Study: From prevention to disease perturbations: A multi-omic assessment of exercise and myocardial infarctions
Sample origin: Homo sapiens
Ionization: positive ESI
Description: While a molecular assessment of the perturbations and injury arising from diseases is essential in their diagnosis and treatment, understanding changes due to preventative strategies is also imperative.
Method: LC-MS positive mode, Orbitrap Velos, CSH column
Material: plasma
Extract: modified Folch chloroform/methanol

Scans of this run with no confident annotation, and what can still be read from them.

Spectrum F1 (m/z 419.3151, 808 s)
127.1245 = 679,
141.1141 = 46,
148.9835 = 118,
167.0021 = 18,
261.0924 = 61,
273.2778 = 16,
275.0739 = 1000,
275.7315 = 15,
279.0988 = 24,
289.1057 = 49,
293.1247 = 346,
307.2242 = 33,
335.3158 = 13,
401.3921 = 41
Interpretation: The ion is C26H43O4+. This scan alone may not settle the call. Much of the strong signal is not assigned to this ion.

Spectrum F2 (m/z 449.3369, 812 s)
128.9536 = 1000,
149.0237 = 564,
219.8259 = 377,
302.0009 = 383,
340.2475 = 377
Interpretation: Best ion formula, uncertain: C26H45N2O4+. This scan alone may not settle the call.

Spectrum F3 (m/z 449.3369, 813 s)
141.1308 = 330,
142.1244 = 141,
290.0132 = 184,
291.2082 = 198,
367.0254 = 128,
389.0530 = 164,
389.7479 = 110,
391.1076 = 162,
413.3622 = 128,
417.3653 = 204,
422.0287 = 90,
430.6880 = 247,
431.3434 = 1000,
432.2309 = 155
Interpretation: Best ion formula, uncertain: C26H45N2O4+. This scan alone may not settle the call. Much of the strong signal is not assigned to this ion.

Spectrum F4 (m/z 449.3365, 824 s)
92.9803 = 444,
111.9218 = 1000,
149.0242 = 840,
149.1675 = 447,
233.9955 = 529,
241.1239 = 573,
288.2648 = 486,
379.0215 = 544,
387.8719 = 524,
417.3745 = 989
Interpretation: Best ion formula, uncertain: C26H45N2O4+. This scan alone may not settle the call.

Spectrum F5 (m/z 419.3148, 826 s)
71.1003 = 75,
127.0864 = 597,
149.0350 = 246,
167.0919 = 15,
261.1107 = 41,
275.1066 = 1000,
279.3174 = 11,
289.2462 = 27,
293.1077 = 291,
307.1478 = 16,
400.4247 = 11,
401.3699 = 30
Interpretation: Best ion formula, uncertain: C26H43O4+. This scan alone may not settle the call. Much of the strong signal is not assigned to this ion.

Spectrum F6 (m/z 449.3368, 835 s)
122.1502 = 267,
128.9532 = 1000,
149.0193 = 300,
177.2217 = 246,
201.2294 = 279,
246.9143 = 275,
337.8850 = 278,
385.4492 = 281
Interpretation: Best ion formula, uncertain: C26H45N2O4+. This scan alone may not settle the call.

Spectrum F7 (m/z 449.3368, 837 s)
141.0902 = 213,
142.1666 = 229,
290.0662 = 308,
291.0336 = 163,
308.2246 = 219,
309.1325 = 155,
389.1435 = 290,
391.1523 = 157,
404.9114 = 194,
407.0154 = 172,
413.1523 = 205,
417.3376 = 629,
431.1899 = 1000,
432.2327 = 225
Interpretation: Best ion formula, uncertain: C26H45N2O4+. This scan alone may not settle the call. Much of the strong signal is not assigned to this ion.

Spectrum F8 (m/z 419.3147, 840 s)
149.0233 = 1000 (C8H5O3+),
167.0336 = 11
Interpretation: Tentatively Octyl decyl phthalate, CCCCCCCCCCOC(=O)c1ccccc1C(=O)OCCCCCCCC or a related isomer (C26H42O4, [M+H]+). Class: Benzene and substituted derivatives. Estimated probability 0.51.
Chance of each structure for C26H42O4 [M+H]+: Diisononyl phthalate, CC(C)CCCCCCOC(=O)c1ccccc1C(=O)OCCCCCCC(C)C 30% | CCCCC(C)COC(=O)c1ccccc1C(=O)OCCC(C)CC(C)CCCC 6% | Dinonyl phthalate, CCCCCCCCCOC(=O)c1ccccc1C(=O)OCCCCCCCCC 5% | Octyl decyl phthalate, CCCCCCCCCCOC(=O)c1ccccc1C(=O)OCCCCCCCC 5% | 2-O-butan-2-yl 1-O-tetradecyl benzene-1,2-dicarboxylate, CCCCCCCCCCCCCCOC(=O)c1ccccc1C(=O)OC(C)CC 5% | not listed 49%

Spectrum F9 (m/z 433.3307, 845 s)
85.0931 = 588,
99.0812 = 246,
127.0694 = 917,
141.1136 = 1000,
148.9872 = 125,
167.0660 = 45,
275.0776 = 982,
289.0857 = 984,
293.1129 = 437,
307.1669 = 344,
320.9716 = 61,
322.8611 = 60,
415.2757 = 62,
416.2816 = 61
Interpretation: Best ion formula, uncertain: C27H45O4+. This scan alone may not settle the call. Much of the strong signal is not assigned to this ion.

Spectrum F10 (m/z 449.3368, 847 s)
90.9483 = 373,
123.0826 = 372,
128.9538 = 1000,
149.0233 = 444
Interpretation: Best ion formula, uncertain: C26H45N2O4+. This scan alone may not settle the call.

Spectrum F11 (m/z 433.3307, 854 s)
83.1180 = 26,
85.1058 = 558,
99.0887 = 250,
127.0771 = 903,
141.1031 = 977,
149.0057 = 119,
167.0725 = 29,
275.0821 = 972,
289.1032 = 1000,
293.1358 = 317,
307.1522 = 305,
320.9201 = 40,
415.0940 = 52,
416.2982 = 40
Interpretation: Best ion formula, uncertain: C27H45O4+. This scan alone may not settle the call. Much of the strong signal is not assigned to this ion.

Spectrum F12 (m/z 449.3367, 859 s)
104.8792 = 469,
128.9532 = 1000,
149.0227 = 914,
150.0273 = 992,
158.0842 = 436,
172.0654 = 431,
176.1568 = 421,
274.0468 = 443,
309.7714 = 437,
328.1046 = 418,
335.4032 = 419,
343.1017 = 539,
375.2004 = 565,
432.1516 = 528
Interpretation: Best ion formula, uncertain: C26H45N2O4+. This scan alone may not settle the call.

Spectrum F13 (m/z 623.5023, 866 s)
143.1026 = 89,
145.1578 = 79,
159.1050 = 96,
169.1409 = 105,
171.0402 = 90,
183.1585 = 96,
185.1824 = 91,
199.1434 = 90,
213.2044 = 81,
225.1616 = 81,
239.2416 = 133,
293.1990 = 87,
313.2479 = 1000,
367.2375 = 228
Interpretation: The ion is C41H67O4+. This scan alone may not settle the call. Much of the strong signal is not assigned to this ion.

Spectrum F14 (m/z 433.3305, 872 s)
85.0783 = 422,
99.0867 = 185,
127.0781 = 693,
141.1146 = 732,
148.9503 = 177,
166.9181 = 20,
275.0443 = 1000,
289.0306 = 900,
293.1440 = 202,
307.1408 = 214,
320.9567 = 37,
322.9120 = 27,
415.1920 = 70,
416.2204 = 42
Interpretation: Best ion formula, uncertain: C27H45O4+. This scan alone may not settle the call. Much of the strong signal is not assigned to this ion.

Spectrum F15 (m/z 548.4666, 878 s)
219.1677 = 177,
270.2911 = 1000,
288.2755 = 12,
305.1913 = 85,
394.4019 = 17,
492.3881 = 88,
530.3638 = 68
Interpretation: Ranked ion formulas (unconfirmed): C34H62NO4+ 0.26. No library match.
